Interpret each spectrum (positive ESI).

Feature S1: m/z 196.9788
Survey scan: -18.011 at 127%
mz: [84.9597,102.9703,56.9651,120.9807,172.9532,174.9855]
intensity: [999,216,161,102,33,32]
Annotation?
Reads as inorganic or metal-containing ion. Estimated probability 0.65. Eluted at 1.4 min. Energy setting: 40.

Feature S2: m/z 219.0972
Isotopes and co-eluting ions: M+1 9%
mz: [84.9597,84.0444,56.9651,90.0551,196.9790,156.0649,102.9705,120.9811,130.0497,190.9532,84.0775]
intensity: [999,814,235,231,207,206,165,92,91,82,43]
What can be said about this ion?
Tentative composition C8H15N2O5+. The call may need more than this one scan. Some main peaks are unassigned, so the spectrum may be mixed. Eluted at 1.3 min. Energy setting: 40.

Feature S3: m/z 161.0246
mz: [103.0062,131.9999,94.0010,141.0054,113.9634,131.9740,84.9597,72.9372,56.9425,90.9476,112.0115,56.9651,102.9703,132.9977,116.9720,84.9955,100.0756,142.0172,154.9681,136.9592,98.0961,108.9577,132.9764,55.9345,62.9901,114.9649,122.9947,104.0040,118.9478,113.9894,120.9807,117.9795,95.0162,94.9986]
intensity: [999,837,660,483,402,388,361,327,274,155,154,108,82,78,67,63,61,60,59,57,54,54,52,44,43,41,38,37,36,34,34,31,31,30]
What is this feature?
Formula: undetermined. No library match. The spectrum may be mixed. Eluted at 1.3 min. Energy setting: 40.

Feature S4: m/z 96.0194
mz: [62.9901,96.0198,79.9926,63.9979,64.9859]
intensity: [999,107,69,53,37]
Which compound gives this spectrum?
Tentatively Methylsulfonylmethane, CS(C)(=O)=O (C2H6O2S, [M+H]+). The selected precursor is its M+1 isotope peak. Estimated probability 0.61. The spectrum may be mixed. Eluted at 1.3 min. Energy setting: 40.

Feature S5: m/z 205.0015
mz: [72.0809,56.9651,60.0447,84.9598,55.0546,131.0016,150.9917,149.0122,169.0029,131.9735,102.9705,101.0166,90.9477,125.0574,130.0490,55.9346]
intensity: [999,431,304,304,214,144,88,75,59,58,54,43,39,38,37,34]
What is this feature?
Mass differences fit C2H2O3 to 131.0016. Formula: undetermined. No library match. Eluted at 1.2 min. Energy setting: 40.

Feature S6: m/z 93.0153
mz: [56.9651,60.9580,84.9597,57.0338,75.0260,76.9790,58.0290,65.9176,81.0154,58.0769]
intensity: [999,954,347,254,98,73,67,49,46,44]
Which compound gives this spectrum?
Reads as inorganic or metal-containing ion. Estimated probability 0.80. The spectrum may be mixed. Eluted at 1.2 min. Energy setting: 40.

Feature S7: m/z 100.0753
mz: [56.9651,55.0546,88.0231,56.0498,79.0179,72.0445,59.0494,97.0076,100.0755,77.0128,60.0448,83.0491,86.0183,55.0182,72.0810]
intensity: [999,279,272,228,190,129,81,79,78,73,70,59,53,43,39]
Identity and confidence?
Formula: undetermined. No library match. The spectrum may be mixed. Eluted at 1.1 min. Energy setting: 40.

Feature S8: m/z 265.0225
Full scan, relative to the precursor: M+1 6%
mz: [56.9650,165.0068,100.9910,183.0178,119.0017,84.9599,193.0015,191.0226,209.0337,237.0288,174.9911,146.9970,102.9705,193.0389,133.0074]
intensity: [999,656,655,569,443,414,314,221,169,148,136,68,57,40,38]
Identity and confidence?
Mass differences fit CO to 237.0288, C2H2O3 to 191.0226, C6H12O6 to 84.9599. Formula: undetermined. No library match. Eluted at 1.2 min. Energy setting: 40.

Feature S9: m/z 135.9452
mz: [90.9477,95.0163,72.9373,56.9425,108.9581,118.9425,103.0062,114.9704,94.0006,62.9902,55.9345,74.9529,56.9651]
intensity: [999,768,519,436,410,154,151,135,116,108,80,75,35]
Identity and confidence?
Reads as inorganic or metal-containing ion. Estimated probability 0.80. The spectrum may be mixed. Eluted at 1.4 min. Energy setting: 40.

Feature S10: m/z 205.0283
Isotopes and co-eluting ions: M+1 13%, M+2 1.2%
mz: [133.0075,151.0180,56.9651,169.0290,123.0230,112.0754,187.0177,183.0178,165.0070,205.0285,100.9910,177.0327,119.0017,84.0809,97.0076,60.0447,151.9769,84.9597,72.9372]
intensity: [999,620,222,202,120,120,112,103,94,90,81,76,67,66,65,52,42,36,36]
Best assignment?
Mass differences fit H2O to 187.0177. Formula: undetermined. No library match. Eluted at 1.2 min. Energy setting: 40.

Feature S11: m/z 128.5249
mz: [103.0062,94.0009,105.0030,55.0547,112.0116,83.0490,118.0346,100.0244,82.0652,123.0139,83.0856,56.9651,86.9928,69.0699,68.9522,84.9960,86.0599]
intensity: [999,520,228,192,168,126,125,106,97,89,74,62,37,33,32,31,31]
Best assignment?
Formula: undetermined. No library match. The spectrum may be mixed. Eluted at 1.3 min. Energy setting: 40.

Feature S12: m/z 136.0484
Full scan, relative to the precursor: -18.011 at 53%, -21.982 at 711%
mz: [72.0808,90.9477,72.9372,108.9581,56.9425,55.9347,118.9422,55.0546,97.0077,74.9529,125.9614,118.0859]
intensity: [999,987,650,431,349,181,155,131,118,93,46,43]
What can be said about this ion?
Formula: undetermined. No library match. Eluted at 1.1 min. Energy setting: 40.

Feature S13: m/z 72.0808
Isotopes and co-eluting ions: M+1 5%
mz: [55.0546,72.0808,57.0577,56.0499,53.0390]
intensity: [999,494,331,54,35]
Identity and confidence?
The ion is C4H10N+. Estimated probability 1.00. Eluted at 1.1 min. Energy setting: 40.
Annotated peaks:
55.0546 = C4H7+ (NH3 lost)
56.0499 = C3H6N+ (CH4 lost)
72.0808 = C4H10N+ (precursor)

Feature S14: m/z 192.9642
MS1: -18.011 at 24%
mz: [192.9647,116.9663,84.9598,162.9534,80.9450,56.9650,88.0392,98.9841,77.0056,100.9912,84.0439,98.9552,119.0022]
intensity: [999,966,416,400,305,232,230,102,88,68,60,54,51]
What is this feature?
Reads as inorganic or metal-containing ion. Estimated probability 0.65. Eluted at 1.3 min. Energy setting: 40.

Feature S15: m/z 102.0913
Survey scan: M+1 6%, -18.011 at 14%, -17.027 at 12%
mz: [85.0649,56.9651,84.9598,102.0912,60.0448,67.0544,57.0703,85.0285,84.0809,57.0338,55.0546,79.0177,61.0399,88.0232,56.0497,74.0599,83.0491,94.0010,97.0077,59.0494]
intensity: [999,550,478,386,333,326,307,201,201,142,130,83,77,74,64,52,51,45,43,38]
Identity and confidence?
Tentative composition C5H12NO+. The call may need more than this one scan. Estimated probability 0.83. Eluted at 1.3 min. Energy setting: 40.
Annotated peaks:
55.0546 = C4H7+ (CH5NO lost)
56.0497 = C3H6N+ (C2H6O lost)
57.0338 = C3H5O+ (C2H7N lost)
57.0703 = C4H9+ (CH3NO lost)
60.0448 = C2H6NO+ (C3H6 lost)
67.0544 = C5H7+ (H2O + NH3 lost)
74.0599 = C3H8NO+ (C2H4 lost)
84.0809 = C5H10N+ (H2O lost)
85.0649 = C5H9O+ (NH3 lost)
102.0912 = C5H12NO+ (precursor)

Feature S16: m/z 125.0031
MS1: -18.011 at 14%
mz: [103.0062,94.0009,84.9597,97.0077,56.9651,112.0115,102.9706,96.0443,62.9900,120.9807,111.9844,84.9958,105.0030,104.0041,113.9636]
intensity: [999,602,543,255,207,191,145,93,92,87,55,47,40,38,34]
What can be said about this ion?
Mass differences fit CO to 97.0077. Formula: undetermined. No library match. Eluted at 1.3 min. Energy setting: 40.

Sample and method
Organism or sample type: Canis lupus familiaris
Mass spectrometer: Thermo Q Exactive Orbitrap
Material: serum
This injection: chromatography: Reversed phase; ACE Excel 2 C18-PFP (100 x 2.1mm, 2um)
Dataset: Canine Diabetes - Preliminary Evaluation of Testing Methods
